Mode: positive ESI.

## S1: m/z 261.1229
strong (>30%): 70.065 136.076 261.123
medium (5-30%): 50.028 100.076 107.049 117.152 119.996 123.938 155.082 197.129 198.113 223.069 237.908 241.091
[M+H]+ of C14H16N2O3: cyclo(tyrosyl-prolyl), O=C1NC(Cc2ccc(O)cc2)C(=O)N2CCCC12, or an isomer much like it. This scan alone may not settle the call. (p = 0.92). tR 1.4 min.
Candidates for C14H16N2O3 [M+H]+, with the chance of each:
  cyclo(tyrosyl-prolyl), O=C1NC(Cc2ccc(O)cc2)C(=O)N2CCCC12: 0.92
  not listed: 0.08

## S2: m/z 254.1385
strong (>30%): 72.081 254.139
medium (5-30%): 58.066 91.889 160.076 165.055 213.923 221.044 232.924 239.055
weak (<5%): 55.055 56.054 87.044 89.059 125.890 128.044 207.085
Best ion formula, uncertain: C13H20NO4+. (p = 0.60). tR 1.4 min.

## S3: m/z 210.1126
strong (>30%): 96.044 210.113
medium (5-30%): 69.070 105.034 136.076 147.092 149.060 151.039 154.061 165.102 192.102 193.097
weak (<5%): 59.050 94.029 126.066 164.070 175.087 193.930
Best ion formula, uncertain: C11H16NO3+. (p = 0.68). tR 1.5 min.
Candidates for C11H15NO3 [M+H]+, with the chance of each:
  6-(4-oxo-1-pyridinyl)hexanoic acid, O=C(O)CCCCCn1ccc(=O)cc1: 0.10
  2-(3-hydroxypyridin-1-ium-1-yl)-4-methylpentanoate, CC(C)CC(C(=O)[O-])[n+]1cccc(O)c1: 0.09
  not listed: 0.81

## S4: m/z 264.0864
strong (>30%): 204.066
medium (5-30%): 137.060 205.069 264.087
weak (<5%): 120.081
Likely formula C13H13NO5 ([M+H]+, ion C13H14NO5+). (p = 0.70). tR 1.5 min.

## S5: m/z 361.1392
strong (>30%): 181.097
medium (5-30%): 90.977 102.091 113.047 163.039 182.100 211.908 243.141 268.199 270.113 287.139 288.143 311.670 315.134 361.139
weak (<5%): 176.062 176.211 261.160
Likely formula C18H20N2O6 ([M+H]+, ion C18H21N2O6+). (p = 0.90). tR 1.5 min.

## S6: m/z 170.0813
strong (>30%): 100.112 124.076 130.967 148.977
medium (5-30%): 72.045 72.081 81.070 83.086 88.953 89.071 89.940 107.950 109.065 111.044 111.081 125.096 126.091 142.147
Likely formula C8H11NO3 ([M+H]+, ion C8H12NO3+). Some main peaks are unassigned, so the spectrum may be mixed. tR 1.5 min.

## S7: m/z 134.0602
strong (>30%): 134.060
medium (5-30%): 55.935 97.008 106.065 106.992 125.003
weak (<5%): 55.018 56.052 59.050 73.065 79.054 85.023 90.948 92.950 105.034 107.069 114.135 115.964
Best ion formula, uncertain: C8H8NO+. tR 1.6 min.

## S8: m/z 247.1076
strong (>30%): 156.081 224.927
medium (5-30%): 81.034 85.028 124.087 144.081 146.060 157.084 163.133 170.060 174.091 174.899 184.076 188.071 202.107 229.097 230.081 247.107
Likely formula C13H14N2O3 ([M+H]+, ion C13H15N2O3+). (p = 0.88). tR 1.6 min.
Candidates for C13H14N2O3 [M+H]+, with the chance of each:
  O=C(O)C1Cc2c([nH]c3ccccc23)C(CO)N1: 0.28
  N-Acetyltryptophan, CC(=O)NC(Cc1c[nH]c2ccccc12)C(=O)O: 0.04
  not listed: 0.68

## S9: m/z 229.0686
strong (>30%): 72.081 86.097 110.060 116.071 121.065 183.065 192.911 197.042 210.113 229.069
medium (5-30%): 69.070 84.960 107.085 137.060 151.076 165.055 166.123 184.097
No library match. No formula scored well. Precursor loses CH4O to 197.042. Low-mass fragments fit 110.060 C6H8NO+, 69.070 C5H9+. tR 1.6 min.

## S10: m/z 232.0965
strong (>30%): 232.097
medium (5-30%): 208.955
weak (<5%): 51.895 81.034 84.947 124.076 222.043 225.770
Ion formula C13H14NO3+; adduct and structure open. This scan alone may not settle the call. tR 1.7 min.

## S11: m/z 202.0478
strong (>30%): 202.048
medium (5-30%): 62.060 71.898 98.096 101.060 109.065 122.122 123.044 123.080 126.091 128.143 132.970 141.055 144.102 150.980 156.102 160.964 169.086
Best ion formula, uncertain: C9H9NNaO3+. This ion alone may not settle the call. tR 1.7 min.

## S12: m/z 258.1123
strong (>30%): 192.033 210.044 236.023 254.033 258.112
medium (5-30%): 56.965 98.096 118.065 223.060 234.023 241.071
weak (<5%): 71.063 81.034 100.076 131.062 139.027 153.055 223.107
Ion formula C15H16NO3+; adduct and structure open. This scan alone may not settle the call. Some main peaks are unassigned, so the spectrum may be mixed. tR 1.7 min.

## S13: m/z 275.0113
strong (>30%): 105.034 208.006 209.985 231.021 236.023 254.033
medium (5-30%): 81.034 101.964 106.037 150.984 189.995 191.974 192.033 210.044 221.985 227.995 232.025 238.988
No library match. No formula scored well. Precursor loses CO2 to 231.021. tR 1.7 min.

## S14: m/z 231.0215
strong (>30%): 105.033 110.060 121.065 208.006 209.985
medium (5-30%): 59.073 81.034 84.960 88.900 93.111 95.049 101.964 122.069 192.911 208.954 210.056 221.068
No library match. No formula scored well. tR 1.7 min.

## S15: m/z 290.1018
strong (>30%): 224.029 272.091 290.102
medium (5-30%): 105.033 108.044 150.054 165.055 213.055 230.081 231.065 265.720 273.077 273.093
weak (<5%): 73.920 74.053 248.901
Ion formula C15H16NO5+; adduct and structure open. This scan alone may not settle the call. (p = 0.97). tR 1.8 min.

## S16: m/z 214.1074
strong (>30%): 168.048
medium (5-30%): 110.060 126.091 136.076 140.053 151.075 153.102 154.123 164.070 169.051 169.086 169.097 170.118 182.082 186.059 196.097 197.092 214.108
Best ion formula, uncertain: C10H16NO4+. tR 1.8 min.

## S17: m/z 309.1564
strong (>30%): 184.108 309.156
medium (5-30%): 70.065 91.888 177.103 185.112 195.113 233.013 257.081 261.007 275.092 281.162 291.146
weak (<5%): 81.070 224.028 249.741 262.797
Likely formula C14H20N4O4 ([M+H]+, ion C14H21N4O4+). (p = 0.71). tR 1.8 min.
Candidates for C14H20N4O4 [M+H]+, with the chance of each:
  O=C1NCC(=O)N2CCCC2C(=O)NCC(=O)N2CCCC12: 0.26
  O=C1CNC(=O)C2CCCN2C(=O)C2CCCN2C(=O)CN1 (in silico): 0.08
  not listed: 0.66

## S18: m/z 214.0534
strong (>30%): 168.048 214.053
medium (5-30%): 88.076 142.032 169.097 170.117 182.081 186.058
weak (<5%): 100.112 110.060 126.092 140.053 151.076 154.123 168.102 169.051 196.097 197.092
Best ion formula, uncertain: C9H12NO3S+. This scan alone may not settle the call. (p = 0.68). tR 1.9 min.

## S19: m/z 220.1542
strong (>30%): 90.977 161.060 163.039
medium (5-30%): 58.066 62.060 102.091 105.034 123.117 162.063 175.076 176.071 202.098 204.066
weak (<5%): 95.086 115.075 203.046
Likely formula C10H21NO4 ([M+H]+, ion C10H22NO4+). Some main peaks are unassigned, so the spectrum may be mixed. tR 1.9 min.

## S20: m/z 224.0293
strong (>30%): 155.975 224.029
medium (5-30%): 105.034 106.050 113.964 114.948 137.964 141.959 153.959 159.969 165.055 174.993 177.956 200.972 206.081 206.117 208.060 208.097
Likely inorganic or metal-containing ion. (p = 0.80). tR 1.9 min.

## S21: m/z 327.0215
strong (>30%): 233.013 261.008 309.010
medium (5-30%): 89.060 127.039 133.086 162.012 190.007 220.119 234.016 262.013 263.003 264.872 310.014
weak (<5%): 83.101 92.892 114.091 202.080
[M+H]+ of C11H10N4O4S2; best candidate, uncertain: Hirudonucleodisulfide b, CSc1c(C(O)CO)sc2nc3[nH]c(=O)[nH]c(=O)c3nc12. Likely class: Pteridines and derivatives. (p = 0.67). tR 1.9 min.
Candidates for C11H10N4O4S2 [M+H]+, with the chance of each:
  Hirudonucleodisulfide b, CSc1c(C(O)CO)sc2nc3[nH]c(=O)[nH]c(=O)c3nc12: 0.67
  not listed: 0.33

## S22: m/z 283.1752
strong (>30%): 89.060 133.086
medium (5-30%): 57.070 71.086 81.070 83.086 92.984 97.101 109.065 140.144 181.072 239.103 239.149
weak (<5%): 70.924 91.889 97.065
Likely Hexaethylene glycol, OCCOCCOCCOCCOCCOCCO (C12H26O7, [M+H]+). Likely class: Organooxygen compounds. (p = 0.89). tR 1.9 min.
Candidates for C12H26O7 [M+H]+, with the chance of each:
  Hexaethylene glycol, OCCOCCOCCOCCOCCOCCO: 0.89
  not listed: 0.11

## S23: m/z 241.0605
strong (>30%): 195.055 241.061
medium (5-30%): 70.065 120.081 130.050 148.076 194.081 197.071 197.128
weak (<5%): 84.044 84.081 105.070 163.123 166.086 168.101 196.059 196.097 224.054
[M+H]+ of C13H8N2O3; best candidate, uncertain: Doqualast, O=C(O)c1ccc2nc3ccccn3c(=O)c2c1. tR 1.9 min.

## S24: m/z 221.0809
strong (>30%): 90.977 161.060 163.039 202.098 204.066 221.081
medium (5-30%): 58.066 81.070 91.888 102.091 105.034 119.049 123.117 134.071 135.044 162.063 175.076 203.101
[M+H]+ of C12H12O4; best candidate, uncertain: hispolon, CC(=O)C=C(O)C=Cc1ccc(O)c(O)c1. This scan alone may not settle the call. (p = 0.61). tR 1.9 min.
Candidates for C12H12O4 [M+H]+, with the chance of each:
  hispolon, CC(=O)C=C(O)C=Cc1ccc(O)c(O)c1: 0.61
  not listed: 0.39

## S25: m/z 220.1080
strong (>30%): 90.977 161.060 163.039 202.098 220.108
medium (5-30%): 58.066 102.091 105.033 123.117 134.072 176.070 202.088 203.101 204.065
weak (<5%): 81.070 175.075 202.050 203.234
[M+H]+ of C11H13N3O2; best candidate, uncertain: 4-(1H-benzimidazol-2-ylamino)butanoic acid, O=C(O)CCCNc1nc2ccccc2[nH]1. tR 1.9 min.

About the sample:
Source: Homo sapiens
Mass spectrometer: Q Exactive
Study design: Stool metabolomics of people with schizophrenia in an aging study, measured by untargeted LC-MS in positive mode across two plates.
Method: positive mode, Q Exactive
Clinical group: schizophrenia
Material: stool
Study: Schizophrenia and aging study
Tags: Metabolomics, Stool, LC/MS
